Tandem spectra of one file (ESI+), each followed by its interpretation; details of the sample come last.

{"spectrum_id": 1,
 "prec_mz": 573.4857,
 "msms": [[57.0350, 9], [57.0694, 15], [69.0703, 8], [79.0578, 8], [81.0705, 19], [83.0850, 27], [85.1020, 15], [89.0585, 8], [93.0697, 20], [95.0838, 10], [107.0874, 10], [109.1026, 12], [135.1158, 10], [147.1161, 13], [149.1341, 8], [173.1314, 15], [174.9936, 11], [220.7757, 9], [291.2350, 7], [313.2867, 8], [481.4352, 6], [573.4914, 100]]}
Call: Small ions: 173.1314 C13H17+, 147.1161 C11H15+, 93.0697 C7H9+, 83.0850 C6H11+, 57.0694 C4H9+. Observed at 1514 s.

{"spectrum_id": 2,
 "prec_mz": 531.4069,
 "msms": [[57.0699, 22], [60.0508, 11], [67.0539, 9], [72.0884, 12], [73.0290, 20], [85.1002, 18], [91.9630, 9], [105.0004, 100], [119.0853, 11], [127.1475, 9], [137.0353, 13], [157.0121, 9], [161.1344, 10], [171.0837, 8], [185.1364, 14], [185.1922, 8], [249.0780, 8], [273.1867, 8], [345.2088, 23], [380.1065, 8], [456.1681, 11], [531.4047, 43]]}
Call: Best ion formula, uncertain: C30H59O5S+. Observed at 1514 s.
Fragment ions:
  57.0699 = C4H9+
  67.0539 = C5H7+
  73.0290 = C3H5O2+
  85.1002 = C6H13+
  105.0004 = C3H5O2S+
  119.0853 = C9H11+
  127.1475 = C9H19+
  161.1344 = C9H21S+
  171.0837 = C9H15OS+
  249.0780 = C10H17O5S+
  273.1867 = C15H29O2S+
  345.2088 = C18H33O4S+
  531.4047 = C30H59O5S+ (precursor)
Candidates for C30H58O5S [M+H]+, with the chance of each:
  Didodecyl 3,3'-sulphinylbispropionate, CCCCCCCCCCCCOC(=O)CC[S+]([O-])CCC(=O)OCCCCCCCCCCCC (0.15)
  none of these (0.85)

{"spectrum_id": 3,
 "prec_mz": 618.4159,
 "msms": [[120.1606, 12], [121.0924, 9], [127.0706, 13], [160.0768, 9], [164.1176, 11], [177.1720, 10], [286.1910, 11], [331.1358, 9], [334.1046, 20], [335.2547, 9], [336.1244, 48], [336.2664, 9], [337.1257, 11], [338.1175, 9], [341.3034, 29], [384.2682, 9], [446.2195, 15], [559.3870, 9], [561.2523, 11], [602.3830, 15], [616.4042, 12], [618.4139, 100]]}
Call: Small ions: 164.1176 C9H14N3+. Observed at 1514 s.

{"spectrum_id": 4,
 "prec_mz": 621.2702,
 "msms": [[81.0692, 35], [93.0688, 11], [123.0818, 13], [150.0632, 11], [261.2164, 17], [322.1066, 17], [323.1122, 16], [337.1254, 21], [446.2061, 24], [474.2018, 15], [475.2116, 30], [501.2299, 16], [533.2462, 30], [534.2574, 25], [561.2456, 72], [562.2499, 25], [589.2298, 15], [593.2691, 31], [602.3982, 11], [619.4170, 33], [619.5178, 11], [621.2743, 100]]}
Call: Neutral losses: C6H10O4 to 475.2116. Small ions: 81.0692 C6H9+. Observed at 1515 s.

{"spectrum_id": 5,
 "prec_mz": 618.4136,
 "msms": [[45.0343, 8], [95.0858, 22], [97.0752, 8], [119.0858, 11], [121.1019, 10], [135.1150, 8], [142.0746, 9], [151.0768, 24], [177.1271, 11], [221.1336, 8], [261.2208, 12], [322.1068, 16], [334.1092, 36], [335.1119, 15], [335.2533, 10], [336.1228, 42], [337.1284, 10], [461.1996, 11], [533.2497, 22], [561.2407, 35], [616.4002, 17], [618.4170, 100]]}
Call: Small ions: 97.0752 C5H9N2+. Observed at 1515 s.

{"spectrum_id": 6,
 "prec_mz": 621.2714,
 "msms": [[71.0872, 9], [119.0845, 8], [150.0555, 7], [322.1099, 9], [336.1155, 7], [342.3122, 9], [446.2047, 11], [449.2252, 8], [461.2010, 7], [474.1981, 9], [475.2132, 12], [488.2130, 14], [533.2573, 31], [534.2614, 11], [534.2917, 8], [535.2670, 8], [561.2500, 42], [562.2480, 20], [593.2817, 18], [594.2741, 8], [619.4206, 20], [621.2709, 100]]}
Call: Neutral losses: C2H4O2 to 561.2500, C6H10O4 to 475.2132. Observed at 1516 s.

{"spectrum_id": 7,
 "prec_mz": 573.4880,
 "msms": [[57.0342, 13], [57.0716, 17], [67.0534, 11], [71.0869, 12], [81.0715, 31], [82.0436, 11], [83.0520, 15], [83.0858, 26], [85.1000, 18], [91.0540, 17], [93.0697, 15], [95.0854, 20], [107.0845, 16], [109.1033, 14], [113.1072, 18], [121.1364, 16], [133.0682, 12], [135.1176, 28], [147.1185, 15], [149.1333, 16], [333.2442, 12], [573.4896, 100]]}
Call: Small ions: 113.1072 C6H13N2+, 95.0854 C7H11+, 93.0697 C7H9+, 91.0540 C7H7+, 83.0858 C6H11+. Possible markers: 91.0540 (benzyl or tropylium). Observed at 1516 s.

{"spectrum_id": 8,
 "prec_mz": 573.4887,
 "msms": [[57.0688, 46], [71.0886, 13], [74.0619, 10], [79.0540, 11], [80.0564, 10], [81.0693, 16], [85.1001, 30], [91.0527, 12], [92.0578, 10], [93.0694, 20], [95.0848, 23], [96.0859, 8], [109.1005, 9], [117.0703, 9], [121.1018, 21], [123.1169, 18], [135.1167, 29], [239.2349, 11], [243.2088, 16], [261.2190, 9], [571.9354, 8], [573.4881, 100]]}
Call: Small ions: 135.1167 C10H15+, 123.1169 C9H15+, 109.1005 C8H13+, 95.0848 C7H11+, 93.0694 C7H9+, 81.0693 C6H9+, 79.0540 C6H7+. Observed at 1516 s.

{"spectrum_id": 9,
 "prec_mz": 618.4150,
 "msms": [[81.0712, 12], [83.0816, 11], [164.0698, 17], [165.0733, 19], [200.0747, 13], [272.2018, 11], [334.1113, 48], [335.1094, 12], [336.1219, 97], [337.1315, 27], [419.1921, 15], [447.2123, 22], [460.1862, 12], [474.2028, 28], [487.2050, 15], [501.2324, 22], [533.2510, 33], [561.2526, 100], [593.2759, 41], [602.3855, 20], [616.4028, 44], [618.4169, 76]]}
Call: Not annotated. Observed at 1516 s.

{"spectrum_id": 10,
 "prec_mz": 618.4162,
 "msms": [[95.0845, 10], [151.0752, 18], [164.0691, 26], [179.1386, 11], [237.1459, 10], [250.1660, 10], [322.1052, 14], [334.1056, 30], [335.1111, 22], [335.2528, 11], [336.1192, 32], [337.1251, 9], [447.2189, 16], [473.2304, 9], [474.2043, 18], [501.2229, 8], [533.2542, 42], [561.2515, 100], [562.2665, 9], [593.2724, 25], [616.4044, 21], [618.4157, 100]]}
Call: Small ions: 151.0752 C9H11O2+. Observed at 1517 s.

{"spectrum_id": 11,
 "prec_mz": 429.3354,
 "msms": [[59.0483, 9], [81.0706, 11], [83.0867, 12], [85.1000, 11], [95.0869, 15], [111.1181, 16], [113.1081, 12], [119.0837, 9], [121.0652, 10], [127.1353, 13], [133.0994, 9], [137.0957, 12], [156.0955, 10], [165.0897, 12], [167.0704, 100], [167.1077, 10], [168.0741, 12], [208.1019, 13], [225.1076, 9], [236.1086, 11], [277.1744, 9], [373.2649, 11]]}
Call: Best ion formula, uncertain: C28H45O3+. Observed at 1518 s.
Fragment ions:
  59.0483 = C3H7O+
  85.1000 = C6H13+
  121.0652 = C8H9O+
  137.0957 = C9H13O+
  165.0897 = C10H13O2+
  167.0704 = C9H11O3+

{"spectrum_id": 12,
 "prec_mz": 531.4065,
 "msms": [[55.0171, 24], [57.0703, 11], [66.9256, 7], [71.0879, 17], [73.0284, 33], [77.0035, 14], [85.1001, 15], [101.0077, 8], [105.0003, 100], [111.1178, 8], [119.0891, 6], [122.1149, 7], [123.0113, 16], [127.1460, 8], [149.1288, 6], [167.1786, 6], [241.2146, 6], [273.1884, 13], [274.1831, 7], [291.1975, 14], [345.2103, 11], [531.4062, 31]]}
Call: [M+H]+ of C30H58O5S; probably CCCCCCCCCCCCOC(=O)CCSCCC(=O)OCCCCCCC(O)CCCCC or a near isomer. Observed at 1519 s.
Fragment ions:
  55.0171 = C3H3O+
  57.0703 = C4H9+
  73.0284 = C3H5O2+
  85.1001 = C6H13+
  105.0003 = C3H5O2S+
  119.0891 = C6H15S+
  123.0113 = C3H7O3S+
  167.1786 = C12H23+
  241.2146 = C15H29O2+
  291.1975 = C15H31O3S+
  531.4062 = C30H59O5S+ (precursor)
Candidates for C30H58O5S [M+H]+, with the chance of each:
  Didodecyl 3,3'-sulphinylbispropionate, CCCCCCCCCCCCOC(=O)CC[S+]([O-])CCC(=O)OCCCCCCCCCCCC (0.15)
  CCCCCCCCCCCCOC(=O)CCSCCC(=O)OCCCCCCC(O)CCCCC (0.06)
  CCCCCCCCCCCCOC(=O)CCSCC(O)C(=O)OCCCCCCCCCCCC (0.05)
  none of these (0.74)

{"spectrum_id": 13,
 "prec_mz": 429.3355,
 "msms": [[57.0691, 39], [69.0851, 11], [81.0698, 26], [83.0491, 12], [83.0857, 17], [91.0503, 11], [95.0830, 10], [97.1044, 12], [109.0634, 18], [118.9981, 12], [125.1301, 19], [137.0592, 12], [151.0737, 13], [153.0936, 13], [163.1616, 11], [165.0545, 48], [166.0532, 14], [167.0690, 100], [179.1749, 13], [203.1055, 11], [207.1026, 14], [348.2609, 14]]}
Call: Best ion formula, uncertain: C28H45O3+. This scan alone may not settle the call. Observed at 1519 s.
Fragment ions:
  57.0691 = C4H9+
  81.0698 = C6H9+
  83.0491 = C5H7O+
  83.0857 = C6H11+
  137.0592 = C8H9O2+
  165.0545 = C9H9O3+
  167.0690 = C9H11O3+
  203.1055 = C13H15O2+

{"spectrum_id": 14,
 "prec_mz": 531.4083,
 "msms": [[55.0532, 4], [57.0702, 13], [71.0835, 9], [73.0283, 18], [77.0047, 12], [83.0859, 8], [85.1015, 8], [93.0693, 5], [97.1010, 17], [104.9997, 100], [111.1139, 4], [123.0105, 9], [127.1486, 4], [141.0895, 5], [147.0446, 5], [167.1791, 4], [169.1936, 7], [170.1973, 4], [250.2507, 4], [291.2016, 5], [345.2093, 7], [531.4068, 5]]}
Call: [M+H]+ of C30H58O5S; probably CCCCCCCCCCCCOC(=O)CCSCCC(=O)OCCCCCCC(O)CCCCC or a near isomer. Observed at 1520 s.
Fragment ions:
  55.0532 = C4H7+
  57.0702 = C4H9+
  73.0283 = C3H5O2+
  77.0047 = C2H5OS+
  83.0859 = C6H11+
  85.1015 = C6H13+
  93.0693 = C7H9+
  97.1010 = C7H13+
  104.9997 = C3H5O2S+
  123.0105 = C3H7O3S+
  169.1936 = C12H25+
  345.2093 = C18H33O4S+
  531.4068 = C30H59O5S+ (precursor)
Candidates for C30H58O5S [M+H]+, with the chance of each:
  Didodecyl 3,3'-sulphinylbispropionate, CCCCCCCCCCCCOC(=O)CC[S+]([O-])CCC(=O)OCCCCCCCCCCCC (0.30)
  CCCCCCCCCCCCOC(=O)CCSCCC(=O)OCCCCCCC(O)CCCCC (0.05)
  CCCCCCCCCCCCOC(=O)CCSCC(O)C(=O)OCCCCCCCCCCCC (0.04)
  CC(C)CCCCCCCCCOC(=O)CC[S+]([O-])CCC(=O)OCCCCCCCCCC(C)C (in silico) (0.03)
  CCCCCCCCCCCCOC(=O)CCSCCC(=O)OCCCCCCCCCCCCO (in silico) (0.03)
  none of these (0.55)

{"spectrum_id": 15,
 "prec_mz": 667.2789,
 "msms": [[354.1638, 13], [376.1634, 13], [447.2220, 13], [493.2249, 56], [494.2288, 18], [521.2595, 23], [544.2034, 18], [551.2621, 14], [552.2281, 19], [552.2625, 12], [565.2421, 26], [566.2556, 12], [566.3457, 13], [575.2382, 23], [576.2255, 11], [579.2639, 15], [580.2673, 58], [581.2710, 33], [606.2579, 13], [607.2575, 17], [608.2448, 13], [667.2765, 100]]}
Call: Neutral losses: C2H4O2 to 607.2575. Observed at 1520 s.

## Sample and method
Organism or sample type: Nepenthes x ventrata
MS platform: Bruker Daltonics maXis series
Study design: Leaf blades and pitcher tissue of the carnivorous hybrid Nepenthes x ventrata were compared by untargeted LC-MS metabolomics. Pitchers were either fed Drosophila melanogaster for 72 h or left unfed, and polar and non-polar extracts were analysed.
Sample metadata: material: leaf blade; extract: polar (methanol buffer); method: concentrated injection, positive mode; time: 72 h; treatment: untreated (no prey)
Dataset: MetaboLights MTBLS1783 - GNPS Metabolomics Analysis Reveals Tissue-Specific Metabolite Compositions in Leaf Blade and Traps of Carnivorous Nepenthes Plants.
